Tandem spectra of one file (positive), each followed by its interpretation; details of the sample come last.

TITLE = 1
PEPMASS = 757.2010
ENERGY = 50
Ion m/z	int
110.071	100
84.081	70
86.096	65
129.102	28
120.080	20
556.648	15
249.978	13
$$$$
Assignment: Small ions: 129.102 C6H13N2O+, 120.080 C8H10N+, 110.071 C5H8N3+, 86.096 C5H12N+, 84.081 C5H10N+. Possible markers: 120.080 (phenylalanine immonium), 110.071 (histidine immonium), 86.096 (leucine or isoleucine immonium). Formula: undetermined. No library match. The spectrum may be mixed. RT 13.6 min.

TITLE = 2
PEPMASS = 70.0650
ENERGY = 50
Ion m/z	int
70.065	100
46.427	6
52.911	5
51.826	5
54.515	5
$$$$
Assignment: The ion is C4H8N+. A better scan would help confirm this. RT 13.6 min.

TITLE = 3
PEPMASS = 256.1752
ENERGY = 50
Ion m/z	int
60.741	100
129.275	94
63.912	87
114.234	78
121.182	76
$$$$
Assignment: Ion formula probably C10H26NO6+. This ion alone may not settle the call. Some main peaks are unassigned, so the spectrum may be mixed. RT 13.6 min.

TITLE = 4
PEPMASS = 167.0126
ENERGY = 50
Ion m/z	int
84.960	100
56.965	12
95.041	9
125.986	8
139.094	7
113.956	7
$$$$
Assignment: Probably not a sample metabolite as such: calcium adduct ion, CaC5H7N2O2+. RT 13.7 min.

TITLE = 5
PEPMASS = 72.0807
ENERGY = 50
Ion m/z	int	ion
72.081	100	C4H10N+ precursor
55.054	37	C4H7+
44.049	14	C2H6N+
40.324	10
41.971	9
67.854	8
55.656	8
51.763	8
$$$$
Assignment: Likely formula C4H9N ([M+H]+, ion C4H10N+). RT 13.7 min.

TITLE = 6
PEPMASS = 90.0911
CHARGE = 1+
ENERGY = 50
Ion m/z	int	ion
44.049	100	C2H6N+
72.081	66	C4H10N+
90.091	39	C4H12NO+ precursor
42.532	13
$$$$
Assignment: Likely formula C4H11NO ([M+H]+, ion C4H12NO+). Class: Organonitrogen compounds. The spectrum may be mixed. RT 13.7 min.
Structure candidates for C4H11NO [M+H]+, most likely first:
0.33 Dimethylethanolamine, CN(C)CCO
0.27 2-(ethylamino)ethanol, CCNCCO
0.40 not listed

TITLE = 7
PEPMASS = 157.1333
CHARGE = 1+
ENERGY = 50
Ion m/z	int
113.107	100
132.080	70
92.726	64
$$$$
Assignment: The ion is C8H17N2O+. A better scan would help confirm this. Some main peaks are unassigned, so the spectrum may be mixed. RT 13.7 min.

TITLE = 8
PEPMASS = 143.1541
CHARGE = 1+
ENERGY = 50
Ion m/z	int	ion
100.112	100	C6H14N+
72.081	44	C4H10N+
55.054	30	C4H7+
83.372	18
112.472	18
135.346	18
51.786	18
52.550	16
$$$$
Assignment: The ion is C8H19N2+. The spectrum may be mixed. RT 13.7 min.

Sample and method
Source: Homo sapiens (uninfected)
Instrument: Thermo Orbitrap Exploris 240
Health: uninfected
Time: 8 h
Material: red blood cells
Dose: 41 µM
Run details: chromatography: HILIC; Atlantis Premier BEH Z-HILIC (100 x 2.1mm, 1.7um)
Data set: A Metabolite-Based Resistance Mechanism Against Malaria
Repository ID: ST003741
